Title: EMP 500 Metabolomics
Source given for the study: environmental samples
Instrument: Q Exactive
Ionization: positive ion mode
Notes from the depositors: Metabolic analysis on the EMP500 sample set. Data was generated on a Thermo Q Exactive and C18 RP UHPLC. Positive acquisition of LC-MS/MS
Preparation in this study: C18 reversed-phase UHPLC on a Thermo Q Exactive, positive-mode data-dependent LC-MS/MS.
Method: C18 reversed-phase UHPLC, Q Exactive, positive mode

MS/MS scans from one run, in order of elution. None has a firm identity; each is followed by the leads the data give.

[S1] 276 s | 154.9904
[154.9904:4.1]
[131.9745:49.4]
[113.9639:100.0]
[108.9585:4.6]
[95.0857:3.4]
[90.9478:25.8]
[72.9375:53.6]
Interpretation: Likely inorganic or metal-containing ion. (p = 0.80)

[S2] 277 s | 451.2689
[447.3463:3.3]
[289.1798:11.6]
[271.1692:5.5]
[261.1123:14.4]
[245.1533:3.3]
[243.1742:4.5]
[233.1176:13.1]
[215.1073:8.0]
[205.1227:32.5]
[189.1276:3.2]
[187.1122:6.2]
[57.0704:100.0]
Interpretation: Ion formula probably C25H39O7+. (p = 0.57).
Annotated peaks: m/z 289.1798 C18H25O3+ | m/z 271.1692 C18H23O2+ | m/z 261.1123 C15H17O4+ | m/z 243.1742 C17H23O+ | m/z 233.1176 C14H17O3+ | m/z 215.1073 C14H15O2+ | m/z 205.1227 C13H17O2+ | m/z 187.1122 C13H15O+ | m/z 57.0704 C4H9+

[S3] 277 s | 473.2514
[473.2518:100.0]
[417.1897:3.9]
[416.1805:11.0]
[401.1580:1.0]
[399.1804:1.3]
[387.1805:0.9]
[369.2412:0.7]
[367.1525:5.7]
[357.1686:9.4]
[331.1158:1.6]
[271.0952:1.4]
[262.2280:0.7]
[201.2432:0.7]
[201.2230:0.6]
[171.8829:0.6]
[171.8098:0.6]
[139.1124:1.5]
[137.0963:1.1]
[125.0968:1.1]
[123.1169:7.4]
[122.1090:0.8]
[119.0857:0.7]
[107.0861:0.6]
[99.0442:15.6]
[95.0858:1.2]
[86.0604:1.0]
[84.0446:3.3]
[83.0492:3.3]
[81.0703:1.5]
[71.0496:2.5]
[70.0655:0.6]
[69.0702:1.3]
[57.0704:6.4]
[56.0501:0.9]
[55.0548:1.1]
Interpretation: Ion formula probably C25H38NaO7+. (p = 0.56).
Annotated peaks: m/z 473.2518 C25H38NaO7+ precursor | m/z 417.1897 C21H30NaO7+ | m/z 416.1805 C21H29NaO7+• | m/z 401.1580 C20H26NaO7+ | m/z 399.1804 C21H28NaO6+ | m/z 357.1686 C19H26NaO5+ | m/z 331.1158 C16H20NaO6+ | m/z 271.0952 C14H16NaO4+ | m/z 139.1124 C9H15O+ | m/z 137.0963 C9H13O+ | m/z 125.0968 C8H13O+ | m/z 123.1169 C9H15+ | m/z 119.0857 C9H11+ | m/z 107.0861 C8H11+ | m/z 99.0442 C5H7O2+ | m/z 95.0858 C7H11+ | m/z 83.0492 C5H7O+ | m/z 81.0703 C6H9+ | m/z 71.0496 C4H7O+ | m/z 69.0702 C5H9+ | m/z 57.0704 C4H9+ | m/z 55.0548 C4H7+

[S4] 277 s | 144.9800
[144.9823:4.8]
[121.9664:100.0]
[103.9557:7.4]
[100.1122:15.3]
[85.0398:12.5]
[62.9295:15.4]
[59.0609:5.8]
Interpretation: No confident match or formula.

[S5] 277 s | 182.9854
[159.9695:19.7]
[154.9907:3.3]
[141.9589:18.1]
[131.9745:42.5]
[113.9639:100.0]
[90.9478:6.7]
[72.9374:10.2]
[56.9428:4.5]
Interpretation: Likely inorganic or metal-containing ion. (p = 0.80)

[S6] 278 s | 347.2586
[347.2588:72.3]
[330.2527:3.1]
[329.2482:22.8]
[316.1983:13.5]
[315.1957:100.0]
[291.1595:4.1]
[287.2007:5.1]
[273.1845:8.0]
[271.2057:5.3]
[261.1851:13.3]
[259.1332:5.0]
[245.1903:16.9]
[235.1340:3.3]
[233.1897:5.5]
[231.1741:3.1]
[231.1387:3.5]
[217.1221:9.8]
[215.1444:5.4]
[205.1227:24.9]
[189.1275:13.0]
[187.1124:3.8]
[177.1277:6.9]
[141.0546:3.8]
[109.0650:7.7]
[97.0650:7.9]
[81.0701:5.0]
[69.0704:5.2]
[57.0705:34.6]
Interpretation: Ion formula probably C22H35O3+. (p = 0.87).
Annotated peaks: m/z 347.2588 C22H35O3+ precursor | m/z 329.2482 C22H33O2+ | m/z 287.2007 C19H27O2+ | m/z 273.1845 C18H25O2+ | m/z 271.2057 C19H27O+ | m/z 261.1851 C17H25O2+ | m/z 245.1903 C17H25O+ | m/z 233.1897 C16H25O+ | m/z 217.1221 C14H17O2+ | m/z 215.1444 C15H19O+ | m/z 205.1227 C13H17O2+ | m/z 189.1275 C13H17O+ | m/z 177.1277 C12H17O+ | m/z 109.0650 C7H9O+ | m/z 97.0650 C6H9O+ | m/z 81.0701 C6H9+ | m/z 69.0704 C5H9+ | m/z 57.0705 C4H9+

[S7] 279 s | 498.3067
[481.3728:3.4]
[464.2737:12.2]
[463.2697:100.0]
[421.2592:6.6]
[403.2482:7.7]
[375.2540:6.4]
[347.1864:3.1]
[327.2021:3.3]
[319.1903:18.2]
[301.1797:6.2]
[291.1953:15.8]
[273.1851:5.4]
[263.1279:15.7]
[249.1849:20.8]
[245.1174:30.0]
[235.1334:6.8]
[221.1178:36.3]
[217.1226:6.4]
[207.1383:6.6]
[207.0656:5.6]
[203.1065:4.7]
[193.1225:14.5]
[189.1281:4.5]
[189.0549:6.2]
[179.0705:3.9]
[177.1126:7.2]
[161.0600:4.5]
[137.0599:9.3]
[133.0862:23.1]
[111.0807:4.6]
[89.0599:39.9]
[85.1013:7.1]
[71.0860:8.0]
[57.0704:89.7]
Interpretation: C26H44NO8+; most likely C26H40O8 as [M+NH4]+. No structure assigned. (p = 0.82).
Annotated peaks: m/z 463.2697 C26H39O7+ | m/z 421.2592 C24H37O6+ | m/z 403.2482 C24H35O5+ | m/z 375.2540 C23H35O4+ | m/z 319.1903 C19H27O4+ | m/z 291.1953 C18H27O3+ | m/z 273.1851 C18H25O2+ | m/z 263.1279 C15H19O4+ | m/z 249.1849 C16H25O2+ | m/z 245.1174 C15H17O3+ | m/z 235.1334 C14H19O3+ | m/z 221.1178 C13H17O3+ | m/z 217.1226 C14H17O2+ | m/z 207.1383 C13H19O2+ | m/z 207.0656 C11H11O4+ | m/z 203.1065 C13H15O2+ | m/z 193.1225 C12H17O2+ | m/z 189.1281 C13H17O+ | m/z 189.0549 C11H9O3+ | m/z 177.1126 C8H17O4+ | m/z 161.0600 C10H9O2+ | m/z 137.0599 C8H9O2+ | m/z 133.0862 C6H13O3+ | m/z 111.0807 C7H11O+ | m/z 89.0599 C4H9O2+ | m/z 85.1013 C6H13+ | m/z 71.0860 C5H11+ | m/z 57.0704 C4H9+

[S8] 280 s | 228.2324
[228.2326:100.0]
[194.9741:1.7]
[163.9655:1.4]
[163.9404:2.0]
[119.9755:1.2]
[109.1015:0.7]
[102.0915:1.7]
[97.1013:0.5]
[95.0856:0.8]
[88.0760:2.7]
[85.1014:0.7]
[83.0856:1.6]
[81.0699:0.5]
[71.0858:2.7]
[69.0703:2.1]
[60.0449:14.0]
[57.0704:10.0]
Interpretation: C14H30NO+; most likely C14H29NO as [M+H]+. No structure assigned. (p = 0.87).
Annotated peaks: m/z 228.2326 C14H30NO+ precursor | m/z 109.1015 C8H13+ | m/z 102.0915 C5H12NO+ | m/z 95.0856 C7H11+ | m/z 88.0760 C4H10NO+ | m/z 85.1014 C6H13+ | m/z 83.0856 C6H11+ | m/z 71.0858 C5H11+ | m/z 69.0703 C5H9+ | m/z 60.0449 C2H6NO+ | m/z 57.0704 C4H9+
Structure candidates for C14H29NO [M+H]+, most likely first: N-dodecylacetamide, CCCCCCCCCCCCNC(C)=O (0.11) | Tetradecanamide, CCCCCCCCCCCCCC(N)=O (0.03) | something else (0.86)

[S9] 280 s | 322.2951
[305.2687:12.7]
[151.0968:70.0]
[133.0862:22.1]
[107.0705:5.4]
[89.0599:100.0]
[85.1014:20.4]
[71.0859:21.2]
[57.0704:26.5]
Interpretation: Likely 2-[2-(2-undecoxyethoxy)ethoxy]ethanol, CCCCCCCCCCCOCCOCCOCCO or a close isomer (C17H36O4, [M+NH4]+). (p = 0.72).
Annotated peaks: m/z 305.2687 C17H37O4+ | m/z 151.0968 C6H15O4+ | m/z 107.0705 C4H11O3+ | m/z 85.1014 C6H13+ | m/z 71.0859 C5H11+ | m/z 57.0704 C4H9+
Structure candidates for C17H36O4 [M+NH4]+, most likely first: 2-[2-(2-undecoxyethoxy)ethoxy]ethanol, CCCCCCCCCCCOCCOCCOCCO (0.72) | something else (0.28)

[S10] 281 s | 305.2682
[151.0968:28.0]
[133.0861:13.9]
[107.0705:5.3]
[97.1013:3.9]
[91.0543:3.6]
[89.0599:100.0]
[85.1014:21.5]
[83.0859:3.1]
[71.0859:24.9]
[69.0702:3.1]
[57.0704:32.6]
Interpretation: Likely 2-[2-(2-undecoxyethoxy)ethoxy]ethanol, CCCCCCCCCCCOCCOCCOCCO or a close isomer (C17H36O4, [M+H]+). (p = 0.71).
Annotated peaks: m/z 151.0968 C6H15O4+ | m/z 107.0705 C4H11O3+ | m/z 85.1014 C6H13+ | m/z 71.0859 C5H11+ | m/z 57.0704 C4H9+
Structure candidates for C17H36O4 [M+H]+, most likely first: 2-[2-(2-undecoxyethoxy)ethoxy]ethanol, CCCCCCCCCCCOCCOCCOCCO (0.71) | 2-[2-[2-(2-methyldecoxy)ethoxy]ethoxy]ethanol, CCCCCCCCC(C)COCCOCCOCCO (0.04) | something else (0.25)

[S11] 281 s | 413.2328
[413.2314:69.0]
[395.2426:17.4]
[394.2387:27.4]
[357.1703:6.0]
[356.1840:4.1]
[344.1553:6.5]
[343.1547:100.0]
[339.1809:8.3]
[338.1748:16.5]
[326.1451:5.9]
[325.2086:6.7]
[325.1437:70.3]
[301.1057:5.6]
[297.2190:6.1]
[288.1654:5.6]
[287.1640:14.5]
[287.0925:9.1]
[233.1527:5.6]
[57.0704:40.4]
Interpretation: C25H33O5+; most likely C25H32O5 as [M+H]+. No structure assigned. (p = 0.72).
Annotated peaks: m/z 413.2314 C25H33O5+ precursor | m/z 357.1703 C21H25O5+ | m/z 343.1547 C20H23O5+ | m/z 325.1437 C20H21O4+ | m/z 301.1057 C17H17O5+ | m/z 287.1640 C18H23O3+ | m/z 287.0925 C16H15O5+ | m/z 233.1527 C15H21O2+ | m/z 57.0704 C4H9+

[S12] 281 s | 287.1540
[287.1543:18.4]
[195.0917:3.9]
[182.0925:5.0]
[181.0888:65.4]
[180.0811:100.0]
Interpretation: C20H19N2+; most likely C20H18N2 as [M+H]+. No structure assigned. (p = 0.72).
Annotated peaks: m/z 287.1543 C20H19N2+ precursor | m/z 181.0888 C13H11N+• | m/z 180.0811 C13H10N+

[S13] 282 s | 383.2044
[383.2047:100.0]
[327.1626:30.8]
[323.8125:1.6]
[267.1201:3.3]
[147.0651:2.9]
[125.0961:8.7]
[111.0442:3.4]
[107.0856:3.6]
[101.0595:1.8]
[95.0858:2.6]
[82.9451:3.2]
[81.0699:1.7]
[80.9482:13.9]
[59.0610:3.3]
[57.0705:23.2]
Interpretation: The ion is C18H32NaO7+. This scan alone may not settle the call.

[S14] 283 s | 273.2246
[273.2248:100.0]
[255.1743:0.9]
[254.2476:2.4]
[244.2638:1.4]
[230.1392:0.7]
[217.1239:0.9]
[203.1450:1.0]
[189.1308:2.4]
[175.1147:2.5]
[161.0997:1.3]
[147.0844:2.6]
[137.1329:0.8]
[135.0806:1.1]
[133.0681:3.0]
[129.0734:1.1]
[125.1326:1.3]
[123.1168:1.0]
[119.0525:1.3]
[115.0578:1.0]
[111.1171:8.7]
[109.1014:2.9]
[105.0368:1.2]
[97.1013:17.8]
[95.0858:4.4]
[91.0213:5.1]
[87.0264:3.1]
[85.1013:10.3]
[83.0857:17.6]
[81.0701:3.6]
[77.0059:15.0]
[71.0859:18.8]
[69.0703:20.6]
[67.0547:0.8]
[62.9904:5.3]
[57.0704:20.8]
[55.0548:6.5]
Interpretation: Tentative formulas, best first: C16H33OS+ (score 0.45, explains 97%). Fragments with one fitting formula: 125.1326 C9H17+, 111.1171 C8H15+, 97.1013 C7H13+, 85.1013 C6H13+, 83.0857 C6H11+, 71.0859 C5H11+, 69.0703 C5H9+, 57.0704 C4H9+, 55.0548 C4H7+.

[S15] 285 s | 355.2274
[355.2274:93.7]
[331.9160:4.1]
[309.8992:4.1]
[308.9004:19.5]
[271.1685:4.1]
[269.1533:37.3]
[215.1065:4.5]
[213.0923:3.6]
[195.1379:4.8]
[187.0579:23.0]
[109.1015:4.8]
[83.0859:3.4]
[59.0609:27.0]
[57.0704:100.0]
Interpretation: C23H31O3+; most likely C23H30O3 as [M+H]+. No structure assigned. (p = 0.84).
Annotated peaks: m/z 355.2274 C23H31O3+ precursor | m/z 271.1685 C18H23O2+ | m/z 269.1533 C18H21O2+ | m/z 215.1065 C14H15O2+ | m/z 195.1379 C12H19O2+ | m/z 109.1015 C8H13+ | m/z 57.0704 C4H9+

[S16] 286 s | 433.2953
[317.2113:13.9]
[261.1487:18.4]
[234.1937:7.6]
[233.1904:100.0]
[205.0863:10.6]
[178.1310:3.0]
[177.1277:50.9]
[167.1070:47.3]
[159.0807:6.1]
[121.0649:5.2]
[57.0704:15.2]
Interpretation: C26H41O5+; most likely C26H40O5 as [M+H]+. No structure assigned. (p = 0.78).
Annotated peaks: m/z 317.2113 C20H29O3+ | m/z 261.1487 C16H21O3+ | m/z 233.1904 C16H25O+ | m/z 205.0863 C12H13O3+ | m/z 177.1277 C12H17O+ | m/z 167.1070 C10H15O2+ | m/z 159.0807 C11H11O+ | m/z 121.0649 C8H9O+ | m/z 57.0704 C4H9+
